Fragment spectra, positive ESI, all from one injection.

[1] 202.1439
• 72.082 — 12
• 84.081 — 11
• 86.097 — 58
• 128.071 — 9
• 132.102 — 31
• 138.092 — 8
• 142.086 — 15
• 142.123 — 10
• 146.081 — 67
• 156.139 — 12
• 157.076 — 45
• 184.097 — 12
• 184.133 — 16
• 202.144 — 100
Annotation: Likely formula C10H19NO3 ([M+H]+, ion C10H20NO3+). Observed at 33 s.
Peak assignments: 202.144 C10H20NO3+ (precursor); 184.133 C10H18NO2+ (H2O lost); 156.139 C9H18NO+ (CH2O2 lost); 146.081 C6H12NO3+ (C4H8 lost); 142.123 C8H16NO+ (C2H4O2 lost); 142.086 C7H12NO2+ (C3H8O lost); 138.092 C8H12NO+ (C2H8O2 lost); 132.102 C6H14NO2+ (C4H6O lost); 128.071 C6H10NO2+ (C4H10O lost); 86.097 C5H12N+ (C5H8O3 lost); 84.081 C5H10N+ (C5H10O3 lost); 72.082 C4H10N+ (C6H10O3 lost)

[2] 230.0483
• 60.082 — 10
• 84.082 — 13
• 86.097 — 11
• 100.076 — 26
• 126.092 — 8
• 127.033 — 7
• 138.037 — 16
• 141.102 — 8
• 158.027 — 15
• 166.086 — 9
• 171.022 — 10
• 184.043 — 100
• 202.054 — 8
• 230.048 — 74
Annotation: Composition C9H12NO4S+; not identified further. A better scan would help confirm this. Observed at 33 s.
Peak assignments: 230.048 C9H12NO4S+ (precursor); 202.054 C8H12NO3S+ (CO lost); 184.043 C8H10NO2S+ (CH2O2 lost); 166.086 C9H12NO2+ (O2S lost); 158.027 C6H8NO2S+ (C3H4O2 lost); 138.037 C7H8NS+ (C2H4O4 lost); 126.092 C7H12NO+ (C2O3S lost); 100.076 C5H10NO+ (C4H2O3S lost); 84.082 C5H10N+ (C4H2O4S lost)

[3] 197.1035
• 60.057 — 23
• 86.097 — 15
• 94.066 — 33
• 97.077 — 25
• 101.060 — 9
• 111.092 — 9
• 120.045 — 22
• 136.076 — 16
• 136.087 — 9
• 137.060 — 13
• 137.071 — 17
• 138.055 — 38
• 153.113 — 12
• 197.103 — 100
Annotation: Ion formula probably C8H13N4O2+. Observed at 33 s.
Peak assignments: 197.103 C8H13N4O2+ (precursor); 153.113 C7H13N4+ (CO2 lost); 138.055 C7H8NO2+ (CH5N3 lost); 137.071 C7H9N2O+ (CH4N2O lost); 136.087 C7H10N3+ (CH3NO2 lost); 120.045 C7H6NO+ (CH7N3O lost); 111.092 C6H11N2+ (C2H2N2O2 lost); 101.060 C5H9O2+ (C3H4N4 lost); 97.077 C5H9N2+ (C3H4N2O2 lost); 94.066 C6H8N+ (C2H5N3O2 lost); 86.097 C5H12N+ (C3HN3O2 lost)

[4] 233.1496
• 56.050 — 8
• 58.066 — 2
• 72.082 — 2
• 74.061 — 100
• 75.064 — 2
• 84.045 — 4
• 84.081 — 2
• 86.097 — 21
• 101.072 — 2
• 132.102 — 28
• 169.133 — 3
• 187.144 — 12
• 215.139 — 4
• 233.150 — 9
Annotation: Likely formula C10H20N2O4 ([M+H]+, ion C10H21N2O4+). Observed at 34 s.
Peak assignments: 233.150 C10H21N2O4+ (precursor); 215.139 C10H19N2O3+ (H2O lost); 187.144 C9H19N2O2+ (CH2O2 lost); 132.102 C6H14NO2+ (C4H7NO2 lost); 86.097 C5H12N+ (C5H9NO4 lost); 84.045 C4H6NO+ (C6H15NO3 lost); 74.061 C3H8NO+ (C7H13NO3 lost); 56.050 C3H6N+ (C7H15NO4 lost)
Chance of each structure for C10H20N2O4 [M+H]+: Threonylleucine, CC(C)CC(NC(=O)C(N)C(C)O)C(=O)O, p=0.30; Thr-Ile, CCC(C)C(NC(=O)C(N)C(C)O)C(=O)O, p=0.10; not listed, p=0.60

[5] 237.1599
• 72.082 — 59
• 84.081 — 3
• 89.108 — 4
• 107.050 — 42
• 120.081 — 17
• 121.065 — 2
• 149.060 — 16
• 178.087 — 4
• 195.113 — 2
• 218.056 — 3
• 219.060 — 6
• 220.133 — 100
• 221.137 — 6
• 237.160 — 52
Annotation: [M+H]+ of C13H20N2O2; best candidate, uncertain: N-(4-aminobutyl)-3-(4-hydroxyphenyl)propanimidic acid, NCCCCNC(=O)CCc1ccc(O)cc1. Observed at 35 s.
Peak assignments: 237.160 C13H21N2O2+ (precursor); 220.133 C13H18NO2+ (NH3 lost); 149.060 C9H9O2+ (C4H12N2 lost); 120.081 C8H10N+ (C5H11NO2 lost); 107.050 C7H7O+ (C6H14N2O lost); 72.082 C4H10N+ (C9H11NO2 lost)
Chance of each structure for C13H20N2O2 [M+H]+: N-(4-aminobutyl)-3-(4-hydroxyphenyl)propanimidic acid, NCCCCNC(=O)CCc1ccc(O)cc1, p=0.63; N-(4-aminobutyl)-3-(2-hydroxyphenyl)propanamide, NCCCCNC(=O)CCc1ccccc1O, p=0.03; not listed, p=0.34

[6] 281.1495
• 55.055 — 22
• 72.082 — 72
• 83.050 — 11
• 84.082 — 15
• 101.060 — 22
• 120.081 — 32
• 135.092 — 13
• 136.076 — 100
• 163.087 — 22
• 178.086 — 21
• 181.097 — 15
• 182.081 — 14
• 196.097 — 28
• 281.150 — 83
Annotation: [M+H]+ of C14H20N2O4; a weak lead is Val-Tyr, CC(C)C(N)C(=O)NC(Cc1ccc(O)cc1)C(=O)O or something close to it. Observed at 36 s.
Peak assignments: 281.150 C14H21N2O4+ (precursor); 196.097 C10H14NO3+ (C4H7NO lost); 182.081 C9H12NO3+ (C5H9NO lost); 181.097 C9H13N2O2+ (C5H8O2 lost); 178.086 C10H12NO2+ (C4H9NO2 lost); 163.087 C9H11N2O+ (C5H10O3 lost); 136.076 C8H10NO+ (C6H11NO3 lost); 135.092 C8H11N2+ (C6H10O4 lost); 120.081 C8H10N+ (C6H11NO4 lost); 101.060 C5H9O2+ (C9H12N2O2 lost); 84.082 C5H10N+ (C9H11NO4 lost); 83.050 C5H7O+ (C9H14N2O3 lost); 72.082 C4H10N+; 55.055 C4H7+
Chance of each structure for C14H20N2O4 [M+H]+: Val-Tyr, CC(C)C(N)C(=O)NC(Cc1ccc(O)cc1)C(=O)O, p=0.54; not listed, p=0.46

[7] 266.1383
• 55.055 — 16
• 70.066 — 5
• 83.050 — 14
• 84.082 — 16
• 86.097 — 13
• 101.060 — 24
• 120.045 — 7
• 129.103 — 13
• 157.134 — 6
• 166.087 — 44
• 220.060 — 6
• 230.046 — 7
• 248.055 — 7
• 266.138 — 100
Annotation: Ion formula probably C14H20NO4+. Observed at 36 s.
Peak assignments: 266.138 C14H20NO4+ (precursor); 166.087 C9H12NO2+ (C5H8O2 lost); 120.045 C7H6NO+ (C7H14O3 lost); 101.060 C5H9O2+ (C9H11NO2 lost); 86.097 C5H12N+ (C9H8O4 lost); 84.082 C5H10N+ (C9H10O4 lost); 83.050 C5H7O+ (C9H13NO3 lost); 70.066 C4H8N+ (C10H12O4 lost); 55.055 C4H7+

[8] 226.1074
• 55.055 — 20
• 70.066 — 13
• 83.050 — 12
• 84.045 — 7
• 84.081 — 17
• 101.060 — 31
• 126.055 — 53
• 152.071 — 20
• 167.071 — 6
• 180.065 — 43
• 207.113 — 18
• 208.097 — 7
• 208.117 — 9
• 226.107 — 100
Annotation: Likely formula C11H15NO4 ([M+H]+, ion C11H16NO4+). A better scan would help confirm this. Observed at 36 s.
Peak assignments: 226.107 C11H16NO4+ (precursor); 208.097 C11H14NO3+ (H2O lost); 180.065 C9H10NO3+ (C2H6O lost); 167.071 C9H11O3+ (C2H5NO lost); 152.071 C8H10NO2+ (C3H6O2 lost); 126.055 C6H8NO2+ (C5H8O2 lost); 101.060 C5H9O2+ (C6H7NO2 lost); 84.081 C5H10N+ (C6H6O4 lost); 84.045 C4H6NO+ (C7H10O3 lost); 83.050 C5H7O+ (C6H9NO3 lost); 70.066 C4H8N+ (C7H8O4 lost); 55.055 C4H7+ (C7H9NO4 lost)

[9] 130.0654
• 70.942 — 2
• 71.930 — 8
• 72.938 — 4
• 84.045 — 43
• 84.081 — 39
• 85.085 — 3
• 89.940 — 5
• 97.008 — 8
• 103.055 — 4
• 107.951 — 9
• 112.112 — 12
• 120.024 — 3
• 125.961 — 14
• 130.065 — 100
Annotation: Ion formula probably C9H8N+. May be an in-source fragment. Much of the strong signal is not assigned to this ion. Observed at 36 s.

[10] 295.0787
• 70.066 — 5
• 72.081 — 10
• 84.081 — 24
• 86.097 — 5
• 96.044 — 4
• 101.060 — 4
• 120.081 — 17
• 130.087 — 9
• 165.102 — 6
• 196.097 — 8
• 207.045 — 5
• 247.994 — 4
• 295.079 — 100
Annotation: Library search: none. Formula: undetermined. By mass alone: 120.081 C8H10N+, 101.060 C5H9O2+, 96.044 C5H6NO+, 86.097 C5H12N+, 84.081 C5H10N+, 72.081 C4H10N+, 70.066 C4H8N+. Possible markers: 120.081 (phenylalanine immonium), 86.097 (leucine or isoleucine immonium), 84.081 (lysine or pipecolate immonium). Observed at 38 s.

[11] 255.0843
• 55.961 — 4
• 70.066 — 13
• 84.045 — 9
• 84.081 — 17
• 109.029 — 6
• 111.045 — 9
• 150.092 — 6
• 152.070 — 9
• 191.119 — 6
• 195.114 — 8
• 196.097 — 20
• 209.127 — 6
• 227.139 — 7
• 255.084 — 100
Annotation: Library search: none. Formula: undetermined. By mass alone: 150.092 C9H12NO+, 111.045 C6H7O2+, 84.081 C5H10N+. Possible markers: 84.081 (lysine or pipecolate immonium). Observed at 38 s.

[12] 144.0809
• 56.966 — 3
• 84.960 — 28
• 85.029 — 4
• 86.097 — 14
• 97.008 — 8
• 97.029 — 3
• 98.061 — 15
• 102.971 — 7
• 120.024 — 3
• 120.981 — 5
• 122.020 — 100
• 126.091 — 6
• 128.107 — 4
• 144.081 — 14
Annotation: Composition C10H10N+; not identified further. May be an in-source fragment. Much of the strong signal is not assigned to this ion. Observed at 39 s.

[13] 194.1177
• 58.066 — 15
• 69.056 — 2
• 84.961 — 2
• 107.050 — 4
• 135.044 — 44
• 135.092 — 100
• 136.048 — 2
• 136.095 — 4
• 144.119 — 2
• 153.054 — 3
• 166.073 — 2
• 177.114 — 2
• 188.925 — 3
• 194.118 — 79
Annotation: Ion formula probably C11H16NO2+. Observed at 39 s.

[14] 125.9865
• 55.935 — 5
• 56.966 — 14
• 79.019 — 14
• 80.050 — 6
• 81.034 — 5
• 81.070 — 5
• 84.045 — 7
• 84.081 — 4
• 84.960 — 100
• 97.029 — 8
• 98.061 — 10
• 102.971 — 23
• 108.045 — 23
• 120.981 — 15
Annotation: Likely calcium adduct ion: CaC3H4NO2+. Observed at 40 s.

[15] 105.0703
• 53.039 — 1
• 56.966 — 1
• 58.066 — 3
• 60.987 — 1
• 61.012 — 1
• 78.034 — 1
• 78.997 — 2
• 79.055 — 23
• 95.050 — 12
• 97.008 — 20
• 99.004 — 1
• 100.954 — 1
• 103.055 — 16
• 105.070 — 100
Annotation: Composition C8H9+; not identified further. Observed at 41 s.

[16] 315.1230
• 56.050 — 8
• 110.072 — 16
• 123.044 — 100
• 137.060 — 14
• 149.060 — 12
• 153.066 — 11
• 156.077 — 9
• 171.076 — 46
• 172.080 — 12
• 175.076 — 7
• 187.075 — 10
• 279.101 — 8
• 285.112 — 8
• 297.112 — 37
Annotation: Ion formula probably C18H19O5+. Observed at 41 s.
Peak assignments: 297.112 C18H17O4+ (H2O lost); 285.112 C17H17O4+ (CH2O lost); 279.101 C18H15O3+ (2 H2O lost); 187.075 C12H11O2+ (C6H8O3 lost); 175.076 C11H11O2+ (C7H8O3 lost); 149.060 C9H9O2+ (C9H10O3 lost); 137.060 C8H9O2+ (C10H10O3 lost); 123.044 C7H7O2+ (C11H12O3 lost)

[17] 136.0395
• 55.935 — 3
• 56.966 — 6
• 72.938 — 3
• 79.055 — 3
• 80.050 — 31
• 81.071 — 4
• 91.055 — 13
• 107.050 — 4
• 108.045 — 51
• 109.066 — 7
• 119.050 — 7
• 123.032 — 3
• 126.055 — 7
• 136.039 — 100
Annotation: [M+H-H2O]+ of C7H7NO3; best candidate, uncertain: 5-Aminosalicylic acid, Nc1ccc(O)c(C(=O)O)c1. Observed at 42 s.
Peak assignments: 136.039 C7H6NO2+ (precursor); 108.045 C6H6NO+ (CO lost); 80.050 C5H6N+ (C2O2 lost)
Chance of each structure for C7H7NO3 [M+H-H2O]+: 5-Aminosalicylic acid, Nc1ccc(O)c(C(=O)O)c1, p=0.64; 3-Hydroxyanthranilic acid, Nc1c(O)cccc1C(=O)O, p=0.06; 3-aminosalicylic acid, Nc1cccc(C(=O)O)c1O, p=0.04; not listed, p=0.26

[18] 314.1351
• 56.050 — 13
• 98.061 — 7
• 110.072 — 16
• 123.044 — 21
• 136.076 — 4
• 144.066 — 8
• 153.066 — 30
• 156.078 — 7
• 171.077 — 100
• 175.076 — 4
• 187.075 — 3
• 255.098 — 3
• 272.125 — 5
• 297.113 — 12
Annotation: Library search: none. Tentative formulas, best first: C13H20N3O6+, score 0.54. If right, neutral C13H19N3O6, [M+H]+. If C13H20N3O6+: assigned ions: 272.125 C11H18N3O5+, 171.077 C7H11N2O3+, 156.078 C6H10N3O2+, 153.066 C7H9N2O2+, 144.066 C6H10NO3+, 123.044 C7H7O2+, 110.072 C5H8N3+, 98.061 C5H8NO+, 56.050 C3H6N+. Observed at 43 s.

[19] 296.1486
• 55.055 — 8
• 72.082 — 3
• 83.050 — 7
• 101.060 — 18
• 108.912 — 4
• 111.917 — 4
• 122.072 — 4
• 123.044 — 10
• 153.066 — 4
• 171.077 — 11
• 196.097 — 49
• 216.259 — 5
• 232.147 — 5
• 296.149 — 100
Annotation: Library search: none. Tentative formulas, best first: C15H22NO5+, score 0.58. If C15H22NO5+: main product ions: 196.097 C10H14NO3+, 123.044 C7H7O2+, 101.060 C5H9O2+, 83.050 C5H7O+, 72.082 C4H10N+, 55.055 C4H7+. Observed at 43 s.

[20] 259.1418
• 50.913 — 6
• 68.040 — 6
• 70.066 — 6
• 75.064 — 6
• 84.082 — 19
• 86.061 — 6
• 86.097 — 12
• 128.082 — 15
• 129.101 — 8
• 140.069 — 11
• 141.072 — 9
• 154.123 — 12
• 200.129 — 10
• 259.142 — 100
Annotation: Likely formula C13H20N2O2 ([M+Na]+, ion C13H20N2NaO2+). This ion alone may not settle the call. Observed at 44 s.
Peak assignments: 259.142 C13H20N2NaO2+ (precursor); 200.129 C11H17N2Na+•; 154.123 C9H16NO+ (C4H4NNaO lost); 140.069 C5H11NNaO2+ (C8H9N lost); 86.097 C5H12N+ (C8H8NNaO2 lost); 86.061 C4H8NO+ (C9H12NNaO lost); 84.082 C5H10N+ (C8H10NNaO2 lost); 70.066 C4H8N+ (C9H12NNaO2 lost)

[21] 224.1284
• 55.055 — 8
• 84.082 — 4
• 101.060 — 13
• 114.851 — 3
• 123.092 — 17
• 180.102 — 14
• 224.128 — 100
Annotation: Ion formula probably C12H18NO3+. A better scan would help confirm this. Observed at 44 s.
Peak assignments: 224.128 C12H18NO3+ (precursor); 180.102 C10H14NO2+ (C2H4O lost); 101.060 C5H9O2+ (C7H9NO lost); 84.082 C5H10N+ (C7H8O3 lost); 55.055 C4H7+ (C8H11NO3 lost)

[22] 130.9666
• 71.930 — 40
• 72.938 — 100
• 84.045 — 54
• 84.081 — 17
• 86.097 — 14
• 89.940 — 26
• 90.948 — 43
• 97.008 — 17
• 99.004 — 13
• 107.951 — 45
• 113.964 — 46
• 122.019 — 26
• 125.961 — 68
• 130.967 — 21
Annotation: Reads as inorganic or metal-containing ion. Observed at 45 s.

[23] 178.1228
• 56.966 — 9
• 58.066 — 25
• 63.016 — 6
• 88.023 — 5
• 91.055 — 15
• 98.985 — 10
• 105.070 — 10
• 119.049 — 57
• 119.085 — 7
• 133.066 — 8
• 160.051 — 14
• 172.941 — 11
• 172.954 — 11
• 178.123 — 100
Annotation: Likely formula C11H15NO ([M+H]+, ion C11H16NO+). A better scan would help confirm this. Observed at 46 s.
Peak assignments: 178.123 C11H16NO+ (precursor); 133.066 C9H9O+ (C2H7N lost); 119.085 C9H11+ (C2H5NO lost); 119.049 C8H7O+ (C3H9N lost); 105.070 C8H9+ (C3H7NO lost); 91.055 C7H7+ (C4H9NO lost); 58.066 C3H8N+ (C8H8O lost)

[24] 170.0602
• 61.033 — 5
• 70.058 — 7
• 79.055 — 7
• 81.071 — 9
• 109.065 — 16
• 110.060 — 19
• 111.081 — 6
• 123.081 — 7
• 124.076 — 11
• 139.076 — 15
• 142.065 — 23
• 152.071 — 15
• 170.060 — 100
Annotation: Ion formula probably C11H8NO+. Observed at 47 s.

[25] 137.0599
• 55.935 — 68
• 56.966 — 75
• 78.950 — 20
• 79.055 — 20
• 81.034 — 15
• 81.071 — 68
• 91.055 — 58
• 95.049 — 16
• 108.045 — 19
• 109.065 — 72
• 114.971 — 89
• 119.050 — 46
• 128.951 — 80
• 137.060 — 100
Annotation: Composition C8H9O2+; not identified further. Observed at 50 s.

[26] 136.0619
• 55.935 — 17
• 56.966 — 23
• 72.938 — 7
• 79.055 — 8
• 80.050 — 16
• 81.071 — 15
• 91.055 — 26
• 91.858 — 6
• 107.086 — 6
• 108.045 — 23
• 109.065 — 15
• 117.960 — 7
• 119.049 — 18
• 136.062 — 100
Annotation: Ion formula probably C5H6N5+. A better scan would help confirm this. Observed at 51 s.

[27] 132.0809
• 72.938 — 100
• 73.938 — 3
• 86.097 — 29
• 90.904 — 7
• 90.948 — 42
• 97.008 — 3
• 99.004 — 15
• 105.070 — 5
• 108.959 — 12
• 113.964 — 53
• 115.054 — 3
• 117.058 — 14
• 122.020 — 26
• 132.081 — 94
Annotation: Ion formula probably C9H10N+. Much of the strong signal is not assigned to this ion. Observed at 51 s.

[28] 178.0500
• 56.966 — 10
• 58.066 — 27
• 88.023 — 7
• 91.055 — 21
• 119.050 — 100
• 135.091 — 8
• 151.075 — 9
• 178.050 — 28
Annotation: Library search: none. Tentative formulas, best first: C9H8NO3+, score 0.81. If C9H8NO3+: main product ions: 119.050 C8H7O+, 91.055 C7H7+. Observed at 56 s.

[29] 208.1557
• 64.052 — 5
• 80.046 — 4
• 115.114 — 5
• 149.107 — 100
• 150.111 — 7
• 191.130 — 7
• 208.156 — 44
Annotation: Likely formula C10H17N5 ([M+H]+, ion C10H18N5+). Observed at 57 s.
Peak assignments: 208.156 C10H18N5+ (precursor); 191.130 C10H15N4+ (NH3 lost); 149.107 C9H13N2+ (CH5N3 lost)
Chance of each structure for C10H17N5 [M+H]+: 2-[4-(pyridin-2-ylamino)butyl]guanidine, NC(N)=NCCCCNc1ccccn1, p=0.16; Cc1cc(N)nc(CCCN=C(N)N)c1 (in silico), p=0.03; not listed, p=0.81

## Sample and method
Sample origin: Rattus norvegicus
Acquired on: Q Exactive
Preparation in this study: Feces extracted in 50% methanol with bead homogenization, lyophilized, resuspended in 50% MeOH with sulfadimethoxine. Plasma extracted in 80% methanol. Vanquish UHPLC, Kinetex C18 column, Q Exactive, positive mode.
Material: feces
Strain: Sprague Dawley
Time: time point 2
Method: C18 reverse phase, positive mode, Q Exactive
Treatment: prebiotic diet (GOS and polydextrose)
Latitude and longitude as deposited: 42.06 N, 87.67 W
Extract: methanol-water methanol-water (1:1)
Study: ONR Primary - Stool and Plasma
